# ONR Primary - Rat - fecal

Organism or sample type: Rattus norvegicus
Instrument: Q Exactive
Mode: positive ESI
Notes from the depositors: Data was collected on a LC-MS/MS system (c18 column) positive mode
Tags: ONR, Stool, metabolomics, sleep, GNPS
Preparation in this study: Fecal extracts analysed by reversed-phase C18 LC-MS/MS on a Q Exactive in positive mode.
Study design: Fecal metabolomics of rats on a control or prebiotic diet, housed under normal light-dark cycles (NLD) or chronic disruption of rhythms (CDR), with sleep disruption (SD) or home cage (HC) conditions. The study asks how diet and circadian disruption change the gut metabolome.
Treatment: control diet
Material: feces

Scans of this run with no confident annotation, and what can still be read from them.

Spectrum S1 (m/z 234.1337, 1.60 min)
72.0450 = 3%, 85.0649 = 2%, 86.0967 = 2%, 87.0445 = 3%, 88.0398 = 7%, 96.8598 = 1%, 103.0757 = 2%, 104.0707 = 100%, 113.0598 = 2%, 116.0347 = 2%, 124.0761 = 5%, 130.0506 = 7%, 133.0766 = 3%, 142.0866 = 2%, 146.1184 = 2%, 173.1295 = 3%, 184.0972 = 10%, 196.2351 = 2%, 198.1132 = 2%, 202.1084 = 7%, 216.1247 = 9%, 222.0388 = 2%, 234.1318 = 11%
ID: Tentatively Methyl pantothenate, COC(=O)CCNC(=O)C(O)C(C)(C)CO (C10H19NO5, [M+H]+).
Structure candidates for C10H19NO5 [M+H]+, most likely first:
Methyl pantothenate, COC(=O)CCNC(=O)C(O)C(C)(C)CO 64%
something else 36%
Assigned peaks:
88.0398 C3H6NO2+
104.0707 C4H10NO2+
124.0761 C7H10NO+
130.0506 C5H8NO3+
184.0972 C9H14NO3+ (loss of CH6O2)
202.1084 C9H16NO4+ (loss of CH4O)
216.1247 C10H18NO4+ (loss of H2O)
234.1318 C10H20NO5+ precursor

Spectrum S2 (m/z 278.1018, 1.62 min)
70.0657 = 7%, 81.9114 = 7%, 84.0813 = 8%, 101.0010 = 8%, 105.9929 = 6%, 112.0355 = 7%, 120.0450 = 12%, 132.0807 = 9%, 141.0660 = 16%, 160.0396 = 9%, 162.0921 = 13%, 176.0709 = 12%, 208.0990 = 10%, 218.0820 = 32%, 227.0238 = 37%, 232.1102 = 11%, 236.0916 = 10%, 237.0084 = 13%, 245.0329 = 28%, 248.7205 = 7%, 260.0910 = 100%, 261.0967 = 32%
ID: Ion formula probably C14H16NO5+.
Assigned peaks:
70.0657 C4H8N+
84.0813 C5H10N+
120.0450 C7H6NO+
132.0807 C9H10N+
160.0396 C9H6NO2+
162.0921 C10H12NO+
176.0709 C10H10NO2+
218.0820 C12H12NO3+ (loss of C2H4O2)
236.0916 C12H14NO4+ (loss of C2H2O)
260.0910 C14H14NO4+ (loss of H2O)

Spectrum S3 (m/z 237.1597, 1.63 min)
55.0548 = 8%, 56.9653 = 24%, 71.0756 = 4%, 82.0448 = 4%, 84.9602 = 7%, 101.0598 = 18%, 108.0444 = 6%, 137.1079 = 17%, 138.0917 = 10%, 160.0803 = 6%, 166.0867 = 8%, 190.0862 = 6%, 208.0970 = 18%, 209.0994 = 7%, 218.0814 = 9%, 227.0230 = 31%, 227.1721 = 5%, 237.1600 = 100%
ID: Ion formula C13H21N2O2+; adduct and structure open. This scan alone may not settle the call.

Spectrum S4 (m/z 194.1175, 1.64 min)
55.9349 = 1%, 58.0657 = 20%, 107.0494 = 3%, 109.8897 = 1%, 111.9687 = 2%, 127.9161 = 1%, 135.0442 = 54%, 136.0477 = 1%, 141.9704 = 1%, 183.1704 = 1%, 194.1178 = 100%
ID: [M]+ of C11H16NO2; a weak lead is (4-carboxyphenyl)methyl-trimethylazanium, C[N+](C)(C)Cc1ccc(C(=O)O)cc1 or something close to it.
Structure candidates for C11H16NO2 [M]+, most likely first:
(4-carboxyphenyl)methyl-trimethylazanium, C[N+](C)(C)Cc1ccc(C(=O)O)cc1 48%
(3-carboxyphenyl)methyl-trimethylazanium, C[N+](C)(C)Cc1cccc(C(=O)O)c1 6%
something else 46%
Assigned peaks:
58.0657 C3H8N+
107.0494 C7H7O+ (loss of C4H9NO)
135.0442 C8H7O2+ (loss of C3H9N)
194.1178 C11H16NO2+ precursor

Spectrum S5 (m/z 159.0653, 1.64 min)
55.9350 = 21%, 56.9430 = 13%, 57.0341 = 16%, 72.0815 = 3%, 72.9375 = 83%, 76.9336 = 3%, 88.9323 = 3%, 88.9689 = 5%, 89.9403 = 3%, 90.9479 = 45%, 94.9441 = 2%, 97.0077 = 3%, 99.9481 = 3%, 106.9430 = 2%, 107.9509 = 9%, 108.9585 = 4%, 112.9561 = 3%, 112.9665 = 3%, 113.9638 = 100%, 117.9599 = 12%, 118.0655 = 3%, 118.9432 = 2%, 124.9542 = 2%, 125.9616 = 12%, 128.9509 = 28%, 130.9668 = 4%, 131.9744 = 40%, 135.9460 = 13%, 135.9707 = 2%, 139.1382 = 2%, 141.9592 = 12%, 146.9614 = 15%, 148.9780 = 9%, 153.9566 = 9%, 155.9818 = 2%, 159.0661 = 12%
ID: Ion formula probably C7H11O4+. This spectrum alone may not be enough to confirm it. Much of the strong signal is not assigned to this ion.

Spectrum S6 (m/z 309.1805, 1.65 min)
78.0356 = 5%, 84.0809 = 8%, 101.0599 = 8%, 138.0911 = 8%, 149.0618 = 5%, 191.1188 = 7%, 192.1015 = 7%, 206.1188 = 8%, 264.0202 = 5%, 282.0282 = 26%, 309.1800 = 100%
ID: Ion formula probably C16H25N2O4+. This spectrum alone may not be enough to confirm it.
Structure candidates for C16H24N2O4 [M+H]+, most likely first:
CC(=O)NC(C(=O)NC(CO)Cc1ccc(O)cc1)C(C)C (in silico) 12%
something else 88%
Assigned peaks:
84.0809 C5H10N+
101.0599 C5H9O2+
138.0911 C8H12NO+
191.1188 C11H15N2O+
192.1015 C11H14NO2+
206.1188 C12H16NO2+
309.1800 C16H25N2O4+ precursor

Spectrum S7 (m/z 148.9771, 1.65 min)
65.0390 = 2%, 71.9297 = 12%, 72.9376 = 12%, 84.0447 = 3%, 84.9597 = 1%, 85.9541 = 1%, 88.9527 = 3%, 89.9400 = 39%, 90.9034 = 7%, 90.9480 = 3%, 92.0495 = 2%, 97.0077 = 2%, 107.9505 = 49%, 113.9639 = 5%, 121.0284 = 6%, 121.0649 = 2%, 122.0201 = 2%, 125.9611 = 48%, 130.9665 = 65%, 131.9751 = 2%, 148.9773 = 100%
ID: Reads as inorganic or metal-containing ion.

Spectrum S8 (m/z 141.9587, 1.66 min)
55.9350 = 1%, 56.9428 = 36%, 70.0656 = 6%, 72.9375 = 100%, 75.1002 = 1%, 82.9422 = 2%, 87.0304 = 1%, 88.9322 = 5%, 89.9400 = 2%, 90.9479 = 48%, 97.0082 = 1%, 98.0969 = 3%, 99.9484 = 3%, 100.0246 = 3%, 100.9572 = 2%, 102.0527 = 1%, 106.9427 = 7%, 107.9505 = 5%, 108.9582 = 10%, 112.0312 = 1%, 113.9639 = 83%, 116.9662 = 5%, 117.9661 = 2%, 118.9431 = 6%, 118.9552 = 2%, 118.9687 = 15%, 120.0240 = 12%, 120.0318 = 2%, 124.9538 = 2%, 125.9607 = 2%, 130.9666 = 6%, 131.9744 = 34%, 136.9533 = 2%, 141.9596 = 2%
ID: Reads as inorganic or metal-containing ion.

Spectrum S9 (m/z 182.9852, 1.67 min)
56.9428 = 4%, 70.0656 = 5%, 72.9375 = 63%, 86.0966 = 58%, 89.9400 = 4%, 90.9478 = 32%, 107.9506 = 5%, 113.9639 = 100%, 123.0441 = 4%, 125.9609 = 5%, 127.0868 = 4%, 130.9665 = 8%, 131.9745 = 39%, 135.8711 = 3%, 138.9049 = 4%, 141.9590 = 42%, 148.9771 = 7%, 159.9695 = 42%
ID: Reads as inorganic or metal-containing ion.

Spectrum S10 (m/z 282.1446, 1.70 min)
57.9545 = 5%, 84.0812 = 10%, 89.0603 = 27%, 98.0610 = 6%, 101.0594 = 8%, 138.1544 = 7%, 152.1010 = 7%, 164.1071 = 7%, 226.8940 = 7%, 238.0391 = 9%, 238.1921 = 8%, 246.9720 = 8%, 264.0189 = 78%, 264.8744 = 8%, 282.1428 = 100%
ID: Small ions: 98.0610 C5H8NO+, 89.0603 C4H9O2+, 84.0812 C5H10N+.

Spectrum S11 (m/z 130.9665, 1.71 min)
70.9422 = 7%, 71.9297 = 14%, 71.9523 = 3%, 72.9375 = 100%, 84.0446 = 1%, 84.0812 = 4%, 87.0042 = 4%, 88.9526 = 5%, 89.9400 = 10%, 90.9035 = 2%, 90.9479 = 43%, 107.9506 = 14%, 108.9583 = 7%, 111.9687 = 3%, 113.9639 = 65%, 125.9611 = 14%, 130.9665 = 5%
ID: Reads as inorganic or metal-containing ion.

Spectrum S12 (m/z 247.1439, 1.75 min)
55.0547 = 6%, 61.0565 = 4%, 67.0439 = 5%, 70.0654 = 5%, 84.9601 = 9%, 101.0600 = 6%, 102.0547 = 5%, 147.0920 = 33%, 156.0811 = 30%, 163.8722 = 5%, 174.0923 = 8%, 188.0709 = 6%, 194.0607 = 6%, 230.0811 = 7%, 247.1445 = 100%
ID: Ion formula probably C14H19N2O2+.
Assigned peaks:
55.0547 C4H7+
70.0654 C4H8N+
101.0600 C5H9O2+
102.0547 C4H8NO2+
147.0920 C9H11N2+
156.0811 C11H10N+ (loss of C3H9NO2)
174.0923 C11H12NO+ (loss of C3H7NO)
188.0709 C11H10NO2+ (loss of C3H9N)
247.1445 C14H19N2O2+ precursor

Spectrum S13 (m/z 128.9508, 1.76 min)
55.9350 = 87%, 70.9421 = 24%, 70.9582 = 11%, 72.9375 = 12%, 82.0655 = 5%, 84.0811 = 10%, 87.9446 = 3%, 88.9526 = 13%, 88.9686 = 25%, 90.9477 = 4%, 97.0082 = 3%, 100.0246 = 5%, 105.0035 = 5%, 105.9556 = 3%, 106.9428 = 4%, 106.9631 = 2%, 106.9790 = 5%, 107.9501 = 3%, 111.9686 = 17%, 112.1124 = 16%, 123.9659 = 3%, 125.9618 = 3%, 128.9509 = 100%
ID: Reads as inorganic or metal-containing ion.

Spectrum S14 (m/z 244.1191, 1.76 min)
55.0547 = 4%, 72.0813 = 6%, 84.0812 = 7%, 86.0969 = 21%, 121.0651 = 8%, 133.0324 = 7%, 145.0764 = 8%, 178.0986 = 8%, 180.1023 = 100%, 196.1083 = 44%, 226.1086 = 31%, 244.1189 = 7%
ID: C11H18NO5+; most likely C11H17NO5 as [M+H]+. No structure assigned.
Assigned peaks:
72.0813 C4H10N+
84.0812 C5H10N+
86.0969 C5H12N+
121.0651 C8H9O+
180.1023 C10H14NO2+ (loss of CH2O2 + H2O)
226.1086 C11H16NO4+ (loss of H2O)
244.1189 C11H18NO5+ precursor

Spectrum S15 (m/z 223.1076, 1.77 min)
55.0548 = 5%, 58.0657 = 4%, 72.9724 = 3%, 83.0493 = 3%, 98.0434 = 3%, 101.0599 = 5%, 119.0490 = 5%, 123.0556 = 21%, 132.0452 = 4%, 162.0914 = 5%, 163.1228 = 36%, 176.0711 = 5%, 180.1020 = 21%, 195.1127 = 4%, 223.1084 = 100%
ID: Likely 5-(3-carbamoylpyridin-1-ium-1-yl)pentanoic acid, NC(=O)c1ccc[n+](CCCCC(=O)O)c1 (C11H15N2O3, [M]+).
Structure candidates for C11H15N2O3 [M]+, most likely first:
5-(3-carbamoylpyridin-1-ium-1-yl)pentanoic acid, NC(=O)c1ccc[n+](CCCCC(=O)O)c1 71%
something else 29%
Assigned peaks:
55.0548 C4H7+
58.0657 C3H8N+
83.0493 C5H7O+
101.0599 C5H9O2+ (piece *CCCCC(=O)O)
119.0490 C8H7O+
123.0556 C6H7N2O+
132.0452 C8H6NO+ (loss of C3H9NO2)
162.0914 C10H12NO+ (loss of CH3NO2)
176.0711 C10H10NO2+ (loss of CH5NO)
180.1020 C10H14NO2+ (loss of HNCO)
195.1127 C10H15N2O2+ (loss of CO)
223.1084 C11H15N2O3+ precursor

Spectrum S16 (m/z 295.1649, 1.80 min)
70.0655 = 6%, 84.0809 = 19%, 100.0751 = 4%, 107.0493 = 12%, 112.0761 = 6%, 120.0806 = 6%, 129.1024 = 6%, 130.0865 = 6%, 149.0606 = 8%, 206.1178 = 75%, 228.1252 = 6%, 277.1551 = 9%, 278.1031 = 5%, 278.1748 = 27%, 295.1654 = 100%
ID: Ion formula probably C15H23N2O4+.
Assigned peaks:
70.0655 C4H8N+
84.0809 C5H10N+
100.0751 C5H10NO+
107.0493 C7H7O+
112.0761 C6H10NO+
120.0806 C8H10N+
129.1024 C6H13N2O+
130.0865 C6H12NO2+
149.0606 C9H9O2+
206.1178 C12H16NO2+ (loss of C3H7NO2)
277.1551 C15H21N2O3+ (loss of H2O)
295.1654 C15H23N2O4+ precursor
